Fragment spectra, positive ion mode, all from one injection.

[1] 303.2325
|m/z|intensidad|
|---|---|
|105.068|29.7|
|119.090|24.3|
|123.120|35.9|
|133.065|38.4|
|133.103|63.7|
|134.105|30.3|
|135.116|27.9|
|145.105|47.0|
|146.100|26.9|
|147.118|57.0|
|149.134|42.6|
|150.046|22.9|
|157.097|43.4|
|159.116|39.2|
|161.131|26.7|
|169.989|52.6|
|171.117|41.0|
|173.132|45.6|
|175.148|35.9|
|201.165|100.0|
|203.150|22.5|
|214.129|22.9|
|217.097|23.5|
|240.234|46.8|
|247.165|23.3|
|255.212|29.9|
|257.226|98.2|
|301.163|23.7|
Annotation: Ion formula C20H31O2+; adduct and structure open. Much of the strong signal is not assigned to this ion. RT = 353 s

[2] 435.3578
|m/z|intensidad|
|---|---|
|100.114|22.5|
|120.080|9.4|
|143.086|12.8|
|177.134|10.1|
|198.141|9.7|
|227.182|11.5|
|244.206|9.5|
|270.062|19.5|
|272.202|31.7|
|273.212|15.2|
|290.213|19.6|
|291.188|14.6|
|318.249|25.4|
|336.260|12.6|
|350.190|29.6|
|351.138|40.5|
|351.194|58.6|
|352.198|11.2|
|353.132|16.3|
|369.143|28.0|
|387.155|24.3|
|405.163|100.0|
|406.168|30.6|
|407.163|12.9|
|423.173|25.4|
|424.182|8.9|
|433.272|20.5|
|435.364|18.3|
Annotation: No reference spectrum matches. Formula: undetermined. Small ions: 143.086 C11H11+. RT = 345 s

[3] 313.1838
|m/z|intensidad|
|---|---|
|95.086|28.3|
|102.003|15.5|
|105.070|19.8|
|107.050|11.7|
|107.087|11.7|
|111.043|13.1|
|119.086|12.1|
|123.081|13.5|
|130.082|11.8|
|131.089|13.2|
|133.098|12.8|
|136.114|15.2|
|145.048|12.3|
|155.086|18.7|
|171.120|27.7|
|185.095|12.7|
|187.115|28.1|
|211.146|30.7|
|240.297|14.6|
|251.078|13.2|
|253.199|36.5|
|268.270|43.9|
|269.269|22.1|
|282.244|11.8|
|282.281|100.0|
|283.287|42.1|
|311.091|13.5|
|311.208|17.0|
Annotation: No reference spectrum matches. Formula: undetermined. Small ions: 119.086 C9H11+, 105.070 C8H9+, 95.086 C7H11+. RT = 344 s

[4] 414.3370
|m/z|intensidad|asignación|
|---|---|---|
|107.047|4.8||
|111.081|4.7|C7H11O+|
|112.112|100.0|C7H14N+|
|113.115|6.2||
|115.087|4.2||
|119.052|4.9||
|119.082|15.2||
|119.109|5.3||
|131.088|5.5||
|135.081|7.3|C9H11O+|
|143.096|4.0||
|146.104|4.0||
|149.084|4.2||
|215.113|4.4||
|226.072|4.8||
|229.099|9.3||
|237.092|4.4||
|237.129|4.7||
|243.178|4.2||
|245.097|4.0||
|247.112|10.6||
|259.080|4.0||
|264.146|4.3||
|267.104|4.6||
|273.218|4.2||
|285.224|5.0||
|359.143|4.1||
|412.255|5.9||
Annotation: Ion formula probably C27H44NO2+. RT = 332 s.
Ranked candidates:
  Rubijervine, CC1CCC2C(C)C3C(CC4C5CC=C6CC(O)CCC6(C)C5CC(O)C43C)N2C1 as [M+H]+: 6%
  Peimine, CC1CCC2N(C1)CC1C3CC4C(CC(O)C5CC(O)CCC54C)C3CCC1C2(C)O as [M+H-H2O]+: 4%
  none of these: 90%

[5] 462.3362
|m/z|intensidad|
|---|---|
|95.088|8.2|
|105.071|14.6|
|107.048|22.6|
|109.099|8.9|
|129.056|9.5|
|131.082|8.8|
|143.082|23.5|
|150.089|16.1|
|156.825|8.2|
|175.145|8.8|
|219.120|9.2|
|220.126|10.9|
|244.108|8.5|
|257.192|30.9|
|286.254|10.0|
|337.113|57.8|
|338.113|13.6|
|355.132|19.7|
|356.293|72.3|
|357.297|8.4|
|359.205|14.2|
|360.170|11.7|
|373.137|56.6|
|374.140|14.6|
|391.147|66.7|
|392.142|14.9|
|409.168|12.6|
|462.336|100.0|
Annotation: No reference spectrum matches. Formula: undetermined. Small ions: 105.071 C8H9+. RT = 335 s

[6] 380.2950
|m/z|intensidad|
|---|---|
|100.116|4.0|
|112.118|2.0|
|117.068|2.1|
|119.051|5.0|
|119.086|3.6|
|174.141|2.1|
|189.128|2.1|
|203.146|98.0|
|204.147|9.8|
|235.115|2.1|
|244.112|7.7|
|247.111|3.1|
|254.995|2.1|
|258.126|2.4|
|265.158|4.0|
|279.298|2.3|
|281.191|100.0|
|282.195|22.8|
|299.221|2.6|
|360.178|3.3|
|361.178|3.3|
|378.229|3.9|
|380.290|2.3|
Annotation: Ion formula probably C26H38NO+. RT = 345 s

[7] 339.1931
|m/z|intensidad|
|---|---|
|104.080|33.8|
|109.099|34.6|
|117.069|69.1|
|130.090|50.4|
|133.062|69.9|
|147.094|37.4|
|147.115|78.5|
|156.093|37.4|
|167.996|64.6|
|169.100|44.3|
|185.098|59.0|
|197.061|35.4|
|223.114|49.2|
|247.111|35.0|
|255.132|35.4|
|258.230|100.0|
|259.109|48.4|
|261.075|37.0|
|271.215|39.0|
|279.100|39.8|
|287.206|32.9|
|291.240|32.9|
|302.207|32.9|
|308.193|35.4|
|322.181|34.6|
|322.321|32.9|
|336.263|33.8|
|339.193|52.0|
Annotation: Ion formula C20H28NaO3+; adduct and structure open. This ion alone may not settle the call. RT = 344 s

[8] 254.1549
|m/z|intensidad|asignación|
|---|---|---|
|105.033|25.0|C7H5O+ (C10H15N lost)|
|105.070|33.7|C8H9+ (C9H11NO lost)|
|116.064|10.7||
|122.060|100.0|C7H8NO+ (C10H12 lost)|
|123.042|6.4||
|133.105|36.0||
|136.929|9.9||
|141.071|7.6||
|156.092|15.4||
|167.073|10.2||
|168.997|6.4||
|174.059|8.8||
|177.072|8.7||
|177.126|7.7|C12H17O+ (C5H3N lost)|
|181.093|7.1||
|194.092|7.1||
|195.097|6.1||
|195.129|11.5||
|196.072|8.4||
|205.192|12.6||
|209.135|13.7||
|210.137|22.0||
|212.196|9.2||
|217.090|7.0||
|234.133|11.0||
|238.102|12.6||
|238.172|20.1||
|254.154|20.1|precursor|
Annotation: C17H20NO+; most likely C17H19NO as [M+H]+. No structure assigned. RT = 323 s

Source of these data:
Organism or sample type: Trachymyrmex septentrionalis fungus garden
Instrument: maXis
Extract: dichloromethane-methanol 2:1
Material: fungus garden
Latitude and longitude as deposited: 35.88 N, 78.76 W
Method: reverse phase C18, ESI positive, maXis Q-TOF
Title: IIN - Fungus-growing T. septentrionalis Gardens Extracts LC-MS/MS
Tags: Trachymyrmex septentrionalis, Fungus-growing ants
Repository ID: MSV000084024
